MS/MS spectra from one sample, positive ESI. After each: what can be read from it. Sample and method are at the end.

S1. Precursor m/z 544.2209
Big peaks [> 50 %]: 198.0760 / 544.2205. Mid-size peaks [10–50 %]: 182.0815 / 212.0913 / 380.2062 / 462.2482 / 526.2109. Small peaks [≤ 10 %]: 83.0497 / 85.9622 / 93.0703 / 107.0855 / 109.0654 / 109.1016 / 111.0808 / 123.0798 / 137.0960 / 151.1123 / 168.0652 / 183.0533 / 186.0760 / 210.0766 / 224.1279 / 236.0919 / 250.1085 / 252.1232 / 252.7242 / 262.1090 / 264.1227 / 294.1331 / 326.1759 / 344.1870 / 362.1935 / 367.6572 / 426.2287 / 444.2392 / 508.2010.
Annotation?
Neutral losses: H2O to 526.2109. Ranked ion formulas (unconfirmed): C25H38NO10S+ (100% of fragment height). The first would be C25H37NO10S as [M+H]+. Assuming C25H38NO10S+: main product ions: 526.2109 C25H36NO9S+, 508.2010 C25H34NO8S+, 462.2482 C25H36NO7+, 444.2392 C25H34NO6+, 344.1870 C20H26NO4+, 294.1331 C15H20NO5+, 252.1232 C13H18NO4+, 250.1085 C13H16NO4+, 236.0919 C12H14NO4+, 224.1279 C12H18NO3+, 212.0913 C10H14NO4+, 210.0766 C10H12NO4+, 198.0760 C9H12NO4+, 182.0815 C9H12NO3+, 111.0808 C7H11O+, 109.1016 C8H13+, 107.0855 C8H11+, 93.0703 C7H9+, 83.0497 C5H7O+. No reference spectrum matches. Eluted at 3.6 min.

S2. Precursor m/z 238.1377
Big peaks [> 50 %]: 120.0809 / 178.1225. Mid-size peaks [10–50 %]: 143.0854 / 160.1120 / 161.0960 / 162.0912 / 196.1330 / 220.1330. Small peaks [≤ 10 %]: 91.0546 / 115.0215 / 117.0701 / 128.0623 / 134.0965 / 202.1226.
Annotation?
By mass alone: 160.1120 C11H14N+, 120.0809 C8H10N+, 117.0701 C9H9+, 91.0546 C7H7+. Often a marker: 120.0809 (phenylalanine immonium); isomers are possible. No confident formula. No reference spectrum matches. Eluted at 3.6 min.

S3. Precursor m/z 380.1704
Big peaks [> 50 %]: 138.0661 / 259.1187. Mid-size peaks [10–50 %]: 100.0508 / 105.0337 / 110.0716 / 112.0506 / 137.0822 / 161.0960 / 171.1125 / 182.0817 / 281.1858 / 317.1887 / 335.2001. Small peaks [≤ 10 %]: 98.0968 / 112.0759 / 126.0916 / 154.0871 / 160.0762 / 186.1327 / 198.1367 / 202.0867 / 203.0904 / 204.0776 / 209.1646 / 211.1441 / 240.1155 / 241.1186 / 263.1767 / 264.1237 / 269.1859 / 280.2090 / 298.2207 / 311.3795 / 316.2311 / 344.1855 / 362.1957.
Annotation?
By mass alone: 138.0661 C6H8N3O+, 137.0822 C6H9N4+, 126.0916 C7H12NO+, 112.0506 C4H6N3O+, 110.0716 C5H8N3+, 100.0508 C3H6N3O+. No confident formula. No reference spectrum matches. Eluted at 3.6 min.

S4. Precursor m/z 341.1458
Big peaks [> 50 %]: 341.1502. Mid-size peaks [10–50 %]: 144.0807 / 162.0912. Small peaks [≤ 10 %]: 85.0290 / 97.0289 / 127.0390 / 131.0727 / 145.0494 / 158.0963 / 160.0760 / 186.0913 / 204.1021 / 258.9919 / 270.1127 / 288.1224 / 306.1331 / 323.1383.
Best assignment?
By mass alone: 158.0963 C11H12N+, 144.0807 C10H10N+, 85.0290 C4H5O2+. Ranked ion formulas (unconfirmed): C14H21N4O6+ (89% of fragment height). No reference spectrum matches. Eluted at 3.6 min.

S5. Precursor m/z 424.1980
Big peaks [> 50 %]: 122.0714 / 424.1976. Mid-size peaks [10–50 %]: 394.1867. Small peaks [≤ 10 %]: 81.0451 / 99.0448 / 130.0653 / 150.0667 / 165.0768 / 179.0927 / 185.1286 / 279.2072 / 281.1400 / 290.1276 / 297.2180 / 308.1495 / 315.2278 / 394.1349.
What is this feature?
Best ion formula, uncertain: C22H26N5O4+. Eluted at 3.6 min.
Peak formulas, by exact mass: 424.1976 C22H26N5O4+ precursor | 394.1867 C21H24N5O3+ loss of CH2O | 122.0714 C6H8N3+ | 81.0451 C4H5N2+

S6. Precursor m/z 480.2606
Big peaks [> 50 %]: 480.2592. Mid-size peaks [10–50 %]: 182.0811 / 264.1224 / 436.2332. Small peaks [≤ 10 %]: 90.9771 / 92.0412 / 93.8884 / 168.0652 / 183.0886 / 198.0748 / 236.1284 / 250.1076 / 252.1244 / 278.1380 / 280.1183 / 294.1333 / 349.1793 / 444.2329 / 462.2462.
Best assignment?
Ranked ion formulas (unconfirmed): C25H38NO8+ (73% of fragment height). The first would be C25H37NO8 as [M+H]+. Assuming C25H38NO8+: fragments: 436.2332 C23H34NO7+, 349.1793 C23H25O3+, 294.1333 C15H20NO5+, 280.1183 C14H18NO5+, 278.1380 C15H20NO4+, 264.1224 C14H18NO4+, 250.1076 C13H16NO4+, 236.1284 C13H18NO3+, 182.0811 C9H12NO3+, 168.0652 C8H10NO3+. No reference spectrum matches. Eluted at 3.6 min.

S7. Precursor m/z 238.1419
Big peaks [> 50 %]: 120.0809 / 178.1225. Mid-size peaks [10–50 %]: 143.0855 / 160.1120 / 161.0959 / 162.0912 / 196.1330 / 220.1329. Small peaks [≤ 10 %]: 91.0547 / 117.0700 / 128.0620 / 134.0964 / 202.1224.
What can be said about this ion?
By mass alone: 160.1120 C11H14N+, 134.0964 C9H12N+. Ranked ion formulas (unconfirmed): C11H21NNaO3+ (85% of fragment height). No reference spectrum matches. Eluted at 3.5 min.

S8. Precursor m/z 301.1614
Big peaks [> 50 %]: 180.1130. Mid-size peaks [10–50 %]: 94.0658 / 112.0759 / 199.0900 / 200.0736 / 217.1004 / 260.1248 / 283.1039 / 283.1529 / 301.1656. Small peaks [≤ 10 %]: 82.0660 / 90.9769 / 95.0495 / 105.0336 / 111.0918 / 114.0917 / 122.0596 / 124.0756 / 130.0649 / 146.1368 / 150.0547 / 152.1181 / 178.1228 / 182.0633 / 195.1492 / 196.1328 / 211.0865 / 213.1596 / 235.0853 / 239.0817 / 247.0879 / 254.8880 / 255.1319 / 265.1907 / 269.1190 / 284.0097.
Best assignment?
By mass alone: 152.1181 C8H14N3+, 94.0658 C6H8N+. No confident formula. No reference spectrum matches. Eluted at 3.5 min.

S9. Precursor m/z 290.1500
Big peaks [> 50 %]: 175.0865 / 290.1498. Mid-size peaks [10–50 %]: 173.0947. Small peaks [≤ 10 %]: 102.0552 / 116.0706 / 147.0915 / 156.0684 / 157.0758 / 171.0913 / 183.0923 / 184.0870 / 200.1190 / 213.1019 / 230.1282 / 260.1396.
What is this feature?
Likely formula C15H19N3O3 ([M+H]+, ion C15H20N3O3+). Eluted at 3.5 min.
Peak formulas, by exact mass: 290.1498 C15H20N3O3+ precursor | 260.1396 C14H18N3O2+ loss of CH2O | 230.1282 C13H16N3O+ loss of C2H4O2 | 213.1019 C13H13N2O+ loss of C2H7NO2 | 184.0870 C11H10N3+ | 175.0865 C10H11N2O+ | 173.0947 C10H11N3+• | 157.0758 C10H9N2+ | 147.0915 C9H11N2+

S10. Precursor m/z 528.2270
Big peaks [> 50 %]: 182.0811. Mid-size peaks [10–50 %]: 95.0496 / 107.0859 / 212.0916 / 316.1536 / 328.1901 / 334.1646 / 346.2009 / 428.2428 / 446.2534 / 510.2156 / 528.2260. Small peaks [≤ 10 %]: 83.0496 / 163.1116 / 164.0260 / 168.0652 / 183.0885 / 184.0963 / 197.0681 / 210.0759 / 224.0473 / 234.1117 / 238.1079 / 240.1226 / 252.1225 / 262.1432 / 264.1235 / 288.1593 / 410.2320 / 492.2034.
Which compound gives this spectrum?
Neutral losses: H2O to 510.2156. Ranked ion formulas (unconfirmed): C25H40NO7P2+ (100% of fragment height); C25H38NO9S+ (100% of fragment height). The first would be C25H39NO7P2 as [M+H]+. Assuming C25H40NO7P2+: assigned ions: 510.2156 C25H38NO6P2+, 346.2009 C20H28NO4+, 328.1901 C20H26NO3+, 262.1432 C15H20NO3+, 252.1225 C13H18NO4+, 240.1226 C12H18NO4+, 212.0916 C10H14NO4+, 210.0759 C10H12NO4+, 182.0811 C9H12NO3+, 168.0652 C8H10NO3+, 107.0859 C8H11+, 95.0496 C6H7O+, 83.0496 C5H7O+. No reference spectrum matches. Eluted at 3.6 min.

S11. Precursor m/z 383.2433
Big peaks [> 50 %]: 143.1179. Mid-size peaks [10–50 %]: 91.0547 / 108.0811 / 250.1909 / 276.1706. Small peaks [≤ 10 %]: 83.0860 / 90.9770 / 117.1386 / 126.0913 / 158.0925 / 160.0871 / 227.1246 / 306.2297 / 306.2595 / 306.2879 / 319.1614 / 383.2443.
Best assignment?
[M+H]+ of C22H30N4O2, probably 1-benzyl-3-[6-(benzylcarbamoylamino)hexyl]urea, O=C(NCCCCCCNC(=O)NCc1ccccc1)NCc1ccccc1. Eluted at 3.4 min.
Possible structures for C22H30N4O2 [M+H]+ (probability): 1-benzyl-3-[6-(benzylcarbamoylamino)hexyl]urea, O=C(NCCCCCCNC(=O)NCc1ccccc1)NCc1ccccc1 (74%) | not listed (26%)
Peak formulas, by exact mass: 383.2443 C22H31N4O2+ precursor | 276.1706 C15H22N3O2+ from *C(=O)NCCCCCCNC(=O)NCc1ccccc1 | 250.1909 C14H24N3O+ from *NCCCCCCNC(=O)NCc1ccccc1 | 158.0925 C6H12N3O2+ | 143.1179 C7H15N2O+ | 126.0913 C7H12NO+ | 117.1386 C6H17N2+ | 108.0811 C7H10N+ from *NCc1ccccc1 | 91.0547 C7H7+ benzyl/tropylium

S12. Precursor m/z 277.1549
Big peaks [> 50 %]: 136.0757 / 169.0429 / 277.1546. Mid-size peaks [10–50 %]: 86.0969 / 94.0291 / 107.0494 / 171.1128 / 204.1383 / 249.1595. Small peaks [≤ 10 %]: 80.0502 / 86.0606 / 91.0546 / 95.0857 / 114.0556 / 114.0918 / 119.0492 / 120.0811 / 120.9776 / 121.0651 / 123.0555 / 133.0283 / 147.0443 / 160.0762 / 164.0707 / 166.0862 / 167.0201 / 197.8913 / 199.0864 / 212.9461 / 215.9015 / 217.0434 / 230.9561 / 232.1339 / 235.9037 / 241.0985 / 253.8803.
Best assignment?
Tentatively Cyclo(Tyr-Leu), CC(C)CC1NC(=O)C(Cc2ccc(O)cc2)NC1=O or a related isomer (C15H20N2O3, [M+H]+). Likely class: Carboxylic acids and derivatives. Eluted at 3.5 min.
Possible structures for C15H20N2O3 [M+H]+ (probability): Cyclo(Tyr-Leu), CC(C)CC1NC(=O)C(Cc2ccc(O)cc2)NC1=O (36%) | CCC(C)C1NC(=O)C(Cc2ccc(O)cc2)NC1=O (12%) | not listed (52%)
Peak formulas, by exact mass: 277.1546 C15H21N2O3+ precursor | 249.1595 C14H21N2O2+ loss of CO | 232.1339 C14H18NO2+ loss of CH3NO | 204.1383 C13H18NO+ loss of C2H3NO2 | 171.1128 C8H15N2O2+ | 136.0757 C8H10NO+ | 123.0555 C6H7N2O+ | 114.0918 C6H12NO+ | 107.0494 C7H7O+ | 94.0291 C5H4NO+ | 91.0546 C7H7+ | 86.0969 C5H12N+ | 86.0606 C4H8NO+

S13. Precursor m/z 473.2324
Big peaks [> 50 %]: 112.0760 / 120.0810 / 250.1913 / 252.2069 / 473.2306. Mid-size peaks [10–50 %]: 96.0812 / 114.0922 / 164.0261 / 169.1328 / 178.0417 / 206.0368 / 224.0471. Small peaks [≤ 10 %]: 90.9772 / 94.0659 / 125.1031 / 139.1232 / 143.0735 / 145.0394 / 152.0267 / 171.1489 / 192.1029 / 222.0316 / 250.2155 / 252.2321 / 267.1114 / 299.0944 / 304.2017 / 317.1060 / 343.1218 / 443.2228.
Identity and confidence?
By mass alone: 139.1232 C8H15N2+, 120.0810 C8H10N+, 112.0760 C6H10NO+, 96.0812 C6H10N+. Often a marker: 120.0810 (phenylalanine immonium); isomers are possible. No confident formula. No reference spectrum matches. Eluted at 3.6 min.

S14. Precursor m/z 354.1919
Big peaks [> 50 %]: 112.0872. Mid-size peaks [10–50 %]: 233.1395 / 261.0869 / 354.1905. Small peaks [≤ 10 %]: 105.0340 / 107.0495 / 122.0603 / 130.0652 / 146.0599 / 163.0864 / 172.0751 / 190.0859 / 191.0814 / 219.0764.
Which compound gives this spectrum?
By mass alone: 122.0603 C7H8NO+, 112.0872 C5H10N3+. Ranked ion formulas (unconfirmed): C19H24N5O2+ (87% of fragment height). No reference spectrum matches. Eluted at 3.6 min.

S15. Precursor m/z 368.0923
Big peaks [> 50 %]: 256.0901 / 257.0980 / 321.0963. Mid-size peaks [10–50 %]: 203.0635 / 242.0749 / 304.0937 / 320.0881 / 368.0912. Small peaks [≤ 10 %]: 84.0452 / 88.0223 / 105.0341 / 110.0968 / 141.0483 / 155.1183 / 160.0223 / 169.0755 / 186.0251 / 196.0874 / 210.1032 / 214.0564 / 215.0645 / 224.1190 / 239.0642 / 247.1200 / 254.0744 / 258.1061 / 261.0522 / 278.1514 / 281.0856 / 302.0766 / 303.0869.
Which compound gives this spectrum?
Neutral losses: CH4S to 320.0881. By mass alone: 110.0968 C7H12N+. No confident formula. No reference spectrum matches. Eluted at 3.6 min.

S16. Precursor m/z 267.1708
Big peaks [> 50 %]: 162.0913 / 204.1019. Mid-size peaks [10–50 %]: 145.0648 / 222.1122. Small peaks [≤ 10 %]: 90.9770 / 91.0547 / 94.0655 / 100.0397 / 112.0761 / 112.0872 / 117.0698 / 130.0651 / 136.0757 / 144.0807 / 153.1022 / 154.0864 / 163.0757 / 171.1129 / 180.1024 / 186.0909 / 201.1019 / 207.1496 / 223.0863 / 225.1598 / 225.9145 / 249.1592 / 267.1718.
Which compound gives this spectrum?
Best ion formula, uncertain: C14H23N2O3+. Eluted at 3.5 min.
Peak formulas, by exact mass: 267.1718 C14H23N2O3+ precursor | 249.1592 C14H21N2O2+ loss of H2O | 225.1598 C12H21N2O2+ loss of C2H2O | 222.1122 C12H16NO3+ loss of C2H7N | 204.1019 C12H14NO2+ loss of C2H9NO | 201.1019 C12H13N2O+ loss of C2H10O2 | 162.0913 C10H12NO+ | 154.0864 C8H12NO2+ | 153.1022 C8H13N2O+ | 145.0648 C10H9O+ | 144.0807 C10H10N+ | 136.0757 C8H10NO+ | 117.0698 C9H9+ | 112.0761 C6H10NO+ | 100.0397 C4H6NO2+ | 91.0547 C7H7+

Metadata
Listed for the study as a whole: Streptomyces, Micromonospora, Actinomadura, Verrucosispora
Instrument: Q Exactive
Preparation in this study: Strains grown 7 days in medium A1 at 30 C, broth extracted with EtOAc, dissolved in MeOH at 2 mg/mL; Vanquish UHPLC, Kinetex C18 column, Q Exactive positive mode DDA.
Sample: material: bacterial culture crude extract; time: 7 days; extract: ethyl acetate; medium: medium A1; method: Q Exactive, C18, positive mode; strain: PTE-061
Project: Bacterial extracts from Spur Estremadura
